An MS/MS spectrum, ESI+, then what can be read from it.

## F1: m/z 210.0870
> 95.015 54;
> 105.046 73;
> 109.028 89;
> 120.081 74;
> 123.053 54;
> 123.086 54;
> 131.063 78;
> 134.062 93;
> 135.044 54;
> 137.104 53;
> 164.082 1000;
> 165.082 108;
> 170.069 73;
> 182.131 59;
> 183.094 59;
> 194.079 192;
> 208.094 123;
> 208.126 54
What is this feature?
Ion C9H12N3O3+, likely [M+H]+ of C9H11N3O3; structure open. Confidence 0.74. RT = 3.8 min.
Peaks:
109.028 = C6H5O2+
120.081 = C8H10N+ (CH2N2O3 lost)
135.044 = C8H7O2+ (CH5N3O lost)
164.082 = C8H10N3O+ (CH2O2 lost)

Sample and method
Source given for the study: food metagenome
Instrument: maXis
Material: food
Extract: ethanol-water
Method: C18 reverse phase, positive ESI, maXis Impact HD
Data set: GFOP - Food - Plate1-26;28
